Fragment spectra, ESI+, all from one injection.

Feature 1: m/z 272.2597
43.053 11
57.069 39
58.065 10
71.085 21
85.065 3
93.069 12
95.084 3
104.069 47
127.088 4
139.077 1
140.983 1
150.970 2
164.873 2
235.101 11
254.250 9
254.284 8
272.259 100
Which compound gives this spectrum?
C16H34NO2+; most likely C16H33NO2 as [M+H]+. No structure assigned. A better scan would help confirm this. It comes off at 363 s.
Peak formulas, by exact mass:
57.069 C4H9+
58.065 C3H8N+
71.085 C5H11+
85.065 C5H9O+ loss of C11H25NO
93.069 C7H9+ loss of C9H25NO2
104.069 C4H10NO2+ loss of C12H24
272.259 C16H34NO2+ (precursor)
Structure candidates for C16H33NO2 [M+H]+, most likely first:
delmopinol, CCCC(CCC)CCCC1COCCN1CCO 0.40
4-dodecyl-4-oxidomorpholin-4-ium, CCCCCCCCCCCC[N+]1([O-])CCOCC1 0.03
not listed 0.57

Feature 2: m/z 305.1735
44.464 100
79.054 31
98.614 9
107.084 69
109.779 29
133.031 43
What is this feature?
Tentative composition C16H26NaO4+. Much of the strong signal is not assigned to this ion. It comes off at 373 s.

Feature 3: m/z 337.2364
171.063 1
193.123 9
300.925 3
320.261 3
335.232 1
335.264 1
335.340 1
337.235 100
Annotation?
Tentative composition C18H34NaO4+. It comes off at 407 s.

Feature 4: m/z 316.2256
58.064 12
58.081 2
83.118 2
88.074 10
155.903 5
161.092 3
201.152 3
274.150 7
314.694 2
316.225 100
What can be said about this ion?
Composition C18H31NNaO2+; not identified further. This ion alone may not settle the call. It comes off at 420 s.

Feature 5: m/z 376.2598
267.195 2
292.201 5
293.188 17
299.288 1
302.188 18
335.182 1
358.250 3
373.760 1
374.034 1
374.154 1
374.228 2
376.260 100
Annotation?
Composition C21H34N3O3+; not identified further. It comes off at 378 s.

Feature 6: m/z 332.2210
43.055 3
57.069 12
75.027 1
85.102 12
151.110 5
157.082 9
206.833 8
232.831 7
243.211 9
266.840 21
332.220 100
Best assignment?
Tentative composition C18H31NNaO3+. A better scan would help confirm this. It comes off at 406 s.

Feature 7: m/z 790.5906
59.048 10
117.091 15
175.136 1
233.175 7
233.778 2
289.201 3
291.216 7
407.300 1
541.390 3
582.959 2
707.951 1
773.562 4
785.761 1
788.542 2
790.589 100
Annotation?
[M+NH4]+ of C39H80O14; best candidate, uncertain: CC(O)COC(C)COC(C)COC(C)COC(C)COC(C)COC(C)COC(C)COC(C)COC(C)COC(C)COC(C)COC(C)CO. It comes off at 415 s.
Peak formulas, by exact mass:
59.048 C3H7O+
117.091 C6H13O2+
233.175 C12H25O4+
289.201 C15H29O5+
291.216 C15H31O5+
407.300 C21H43O7+
541.390 C27H57O10+
773.562 C39H81O14+ loss of NH3
790.589 C39H84NO14+ (precursor)
Structure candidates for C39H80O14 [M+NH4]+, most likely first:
CC(O)COC(C)COC(C)COC(C)COC(C)COC(C)COC(C)COC(C)COC(C)COC(C)COC(C)COC(C)COC(C)CO 0.59
not listed 0.41

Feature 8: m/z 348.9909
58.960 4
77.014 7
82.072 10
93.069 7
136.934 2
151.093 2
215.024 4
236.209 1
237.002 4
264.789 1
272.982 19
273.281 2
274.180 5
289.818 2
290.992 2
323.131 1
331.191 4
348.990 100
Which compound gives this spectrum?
Tentative composition C9H18Cl3NaO4P+. This ion alone may not settle the call. It comes off at 385 s.

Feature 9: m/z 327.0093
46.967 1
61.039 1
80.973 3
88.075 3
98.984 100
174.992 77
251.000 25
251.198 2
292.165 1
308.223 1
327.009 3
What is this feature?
Tentative composition C9H19Cl3O4P+. It comes off at 384 s.

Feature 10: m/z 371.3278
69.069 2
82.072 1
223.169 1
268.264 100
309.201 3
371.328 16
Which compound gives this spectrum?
Tentative composition C21H43N2O3+. This ion alone may not settle the call. It comes off at 384 s.

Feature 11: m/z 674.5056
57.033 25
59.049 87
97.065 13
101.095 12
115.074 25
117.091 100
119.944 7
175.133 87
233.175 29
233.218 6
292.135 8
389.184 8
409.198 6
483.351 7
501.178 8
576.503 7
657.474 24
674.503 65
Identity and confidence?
Likely PPG (11), CC(O)COC(C)COC(C)COC(C)COC(C)COC(C)COC(C)COC(C)COC(C)COC(C)COC(C)CO (C33H68O12, [M+NH4]+). Class: Organooxygen compounds. It comes off at 381 s.
Peak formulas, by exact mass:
57.033 C3H5O+
59.049 C3H7O+
97.065 C6H9O+
115.074 C6H11O2+
117.091 C6H13O2+
175.133 C9H19O3+
233.175 C12H25O4+
483.351 C24H51O9+ loss of C9H21NO3
657.474 C33H69O12+ loss of NH3
674.503 C33H72NO12+ (precursor)
Structure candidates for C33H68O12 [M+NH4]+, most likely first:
PPG (11), CC(O)COC(C)COC(C)COC(C)COC(C)COC(C)COC(C)COC(C)COC(C)COC(C)COC(C)CO 0.89
not listed 0.11

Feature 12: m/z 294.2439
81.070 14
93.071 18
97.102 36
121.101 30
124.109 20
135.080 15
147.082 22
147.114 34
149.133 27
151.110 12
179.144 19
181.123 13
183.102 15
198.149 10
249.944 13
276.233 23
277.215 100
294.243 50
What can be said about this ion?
Composition C18H32NO2+; not identified further. It comes off at 419 s.

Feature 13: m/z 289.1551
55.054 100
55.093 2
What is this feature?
[M+Na]+ of C12H27O4P; best candidate, uncertain: Triisobutyl phosphate, CC(C)COP(=O)(OCC(C)C)OCC(C)C. A better scan would help confirm this. It comes off at 423 s.
Peak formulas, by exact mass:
55.054 C4H7+
Structure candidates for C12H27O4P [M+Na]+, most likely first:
Triisobutyl phosphate, CC(C)COP(=O)(OCC(C)C)OCC(C)C 0.63
not listed 0.37

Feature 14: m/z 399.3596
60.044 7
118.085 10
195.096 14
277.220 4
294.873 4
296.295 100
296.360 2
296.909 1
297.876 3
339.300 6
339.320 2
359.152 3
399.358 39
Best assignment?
[M+H]+ of C23H46N2O3; a weak lead is pendecamaine, CCCCCCCCCCCCCCCC(=O)NCCC[N+](C)(C)CC(=O)[O-] or something close to it. Class: Carboxylic acids and derivatives. It comes off at 428 s.
Peak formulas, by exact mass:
60.044 C2H6NO+
118.085 C5H12NO2+
296.295 C19H38NO+ loss of C4H9NO2
339.300 C20H39N2O2+ loss of C3H8O
399.358 C23H47N2O3+ (precursor)
Structure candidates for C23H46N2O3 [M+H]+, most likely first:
pendecamaine, CCCCCCCCCCCCCCCC(=O)NCCC[N+](C)(C)CC(=O)[O-] 0.52
not listed 0.48

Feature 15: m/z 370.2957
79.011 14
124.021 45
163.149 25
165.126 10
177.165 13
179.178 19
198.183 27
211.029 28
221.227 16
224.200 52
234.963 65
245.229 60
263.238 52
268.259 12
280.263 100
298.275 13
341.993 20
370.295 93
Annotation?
Tentative composition C21H40NO4+. It comes off at 388 s.

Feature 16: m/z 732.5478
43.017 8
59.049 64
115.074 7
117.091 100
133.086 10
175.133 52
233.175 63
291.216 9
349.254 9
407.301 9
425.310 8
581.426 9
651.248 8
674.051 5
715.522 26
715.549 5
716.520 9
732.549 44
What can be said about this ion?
Small ions: 133.086 C6H13O3+, 117.091 C6H13O2+, 59.049 C3H7O+, 43.017 C2H3O+. It comes off at 399 s.

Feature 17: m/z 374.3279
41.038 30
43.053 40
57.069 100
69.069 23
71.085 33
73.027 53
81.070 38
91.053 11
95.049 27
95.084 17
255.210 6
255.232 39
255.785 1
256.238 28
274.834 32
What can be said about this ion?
Tentative composition C21H44NO4+. It comes off at 409 s.
Peak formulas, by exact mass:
41.038 C3H5+
57.069 C4H9+
69.069 C5H9+
71.085 C5H11+
73.027 C3H5O2+
81.070 C6H9+
91.053 C7H7+
95.049 C6H7O+

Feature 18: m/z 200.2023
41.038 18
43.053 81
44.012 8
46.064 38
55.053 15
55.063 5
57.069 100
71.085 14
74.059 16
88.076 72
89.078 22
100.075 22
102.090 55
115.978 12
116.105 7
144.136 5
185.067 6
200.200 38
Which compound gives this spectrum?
Likely Dodecanamide, CCCCCCCCCCCC(N)=O or a close isomer (C12H25NO, [M+H]+). Class: Fatty Acyls. A better scan would help confirm this. It comes off at 417 s.
Peak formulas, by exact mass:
41.038 C3H5+ loss of C9H21NO
43.053 C3H7+ loss of C9H19NO
44.012 CH2NO+ loss of C11H24
55.053 C4H7+ loss of C8H19NO
57.069 C4H9+ loss of C8H17NO
71.085 C5H11+ loss of C7H15NO
88.076 C4H10NO+ loss of C8H16
100.075 C5H10NO+ loss of C7H16
102.090 C5H12NO+ loss of C7H14
200.200 C12H26NO+ (precursor)
Structure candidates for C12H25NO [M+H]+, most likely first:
Dodecanamide, CCCCCCCCCCCC(N)=O 0.72
not listed 0.28

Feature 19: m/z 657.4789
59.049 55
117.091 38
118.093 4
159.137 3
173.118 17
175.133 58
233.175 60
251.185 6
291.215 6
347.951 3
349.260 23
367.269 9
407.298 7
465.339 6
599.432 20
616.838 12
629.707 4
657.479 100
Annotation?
Composition C33H69O12+; not identified further. It comes off at 379 s.
Peak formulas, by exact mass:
59.049 C3H7O+
117.091 C6H13O2+
159.137 C9H19O2+
175.133 C9H19O3+
251.185 C12H27O5+
291.215 C15H31O5+
367.269 C18H39O7+
407.298 C21H43O7+
465.339 C24H49O8+ loss of C9H20O4
599.432 C30H63O11+ loss of C3H6O
657.479 C33H69O12+ (precursor)

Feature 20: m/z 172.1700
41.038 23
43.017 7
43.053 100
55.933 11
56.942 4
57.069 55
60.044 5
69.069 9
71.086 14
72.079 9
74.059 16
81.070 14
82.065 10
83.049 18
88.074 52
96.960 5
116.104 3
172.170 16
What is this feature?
Tentative composition C10H22NO+. A better scan would help confirm this. It comes off at 356 s.
Peak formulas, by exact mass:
41.038 C3H5+ loss of C7H17NO
43.017 C2H3O+ loss of C8H19N
43.053 C3H7+ loss of C7H15NO
57.069 C4H9+ loss of C6H13NO
60.044 C2H6NO+ loss of C8H16
69.069 C5H9+ loss of C5H13NO
71.086 C5H11+ loss of C5H11NO
74.059 C3H8NO+ loss of C7H14
81.070 C6H9+ loss of C4H13NO
82.065 C5H8N+ loss of C5H14O
83.049 C5H7O+ loss of C5H15N
88.074 C4H10NO+ loss of C6H12
172.170 C10H22NO+ (precursor)

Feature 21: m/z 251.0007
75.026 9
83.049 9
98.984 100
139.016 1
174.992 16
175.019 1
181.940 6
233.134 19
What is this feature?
Tentative composition C6H14Cl2O4P+. Class: Organic phosphoric acids and derivatives. It comes off at 385 s.
Peak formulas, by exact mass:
83.049 C5H7O+ loss of CH7Cl2O3P
Structure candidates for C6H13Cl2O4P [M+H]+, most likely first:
Bis-(1-chloro-2-propyl) phosphate, CC(CCl)OP(=O)(O)OC(C)CCl 0.41
not listed 0.59

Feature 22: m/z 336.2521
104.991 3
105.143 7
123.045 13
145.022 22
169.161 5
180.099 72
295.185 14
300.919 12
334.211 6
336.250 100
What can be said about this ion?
[M+Na]+ of C18H35NO3; a weak lead is N-palmitoylglycine, CCCCCCCCCCCCCCCC(=O)NCC(=O)O or something close to it. It comes off at 389 s.
Peak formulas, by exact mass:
180.099 C8H15NNaO2+ loss of C10H20O
336.250 C18H35NNaO3+ (precursor)
Structure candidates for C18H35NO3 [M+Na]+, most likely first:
N-palmitoylglycine, CCCCCCCCCCCCCCCC(=O)NCC(=O)O 0.50
not listed 0.50

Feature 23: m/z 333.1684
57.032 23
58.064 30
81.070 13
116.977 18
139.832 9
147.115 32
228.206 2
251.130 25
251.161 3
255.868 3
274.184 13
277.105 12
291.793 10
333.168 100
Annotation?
Tentative composition C17H26NaO5+. A better scan would help confirm this. It comes off at 364 s.

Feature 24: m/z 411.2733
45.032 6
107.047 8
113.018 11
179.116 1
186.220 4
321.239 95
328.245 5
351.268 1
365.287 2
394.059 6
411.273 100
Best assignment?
Tentative composition C21H40NaO6+. It comes off at 421 s.
Peak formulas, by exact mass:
321.239 C18H34NaO3+ loss of C3H6O3
411.273 C21H40NaO6+ (precursor)

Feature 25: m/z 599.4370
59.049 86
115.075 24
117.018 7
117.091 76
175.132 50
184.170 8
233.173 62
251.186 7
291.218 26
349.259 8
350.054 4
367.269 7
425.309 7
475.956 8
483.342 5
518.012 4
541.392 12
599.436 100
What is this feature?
Likely PPG (10), CC(O)COC(C)COC(C)COC(C)COC(C)COC(C)COC(C)COC(C)COC(C)COC(C)CO or a close isomer (C30H62O11, [M+H]+). Class: Organooxygen compounds. It comes off at 360 s.
Peak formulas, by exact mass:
59.049 C3H7O+
115.075 C6H11O2+
117.018 C4H5O4+
117.091 C6H13O2+
175.132 C9H19O3+
367.269 C18H39O7+
425.309 C21H45O8+ loss of C9H18O3
541.392 C27H57O10+ loss of C3H6O
599.436 C30H63O11+ (precursor)
Structure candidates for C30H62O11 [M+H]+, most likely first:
PPG (10), CC(O)COC(C)COC(C)COC(C)COC(C)COC(C)COC(C)COC(C)COC(C)COC(C)CO 0.45
CC(O)COC(C)COC(C)COC(C)COC(C)COCC(C)OCC(C)OCC(C)OCC(C)OCC(C)O 0.21
not listed 0.34

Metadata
Mass spectrometer: 6545 Q-TOF LC/MS
Run details: run type: blank
Study: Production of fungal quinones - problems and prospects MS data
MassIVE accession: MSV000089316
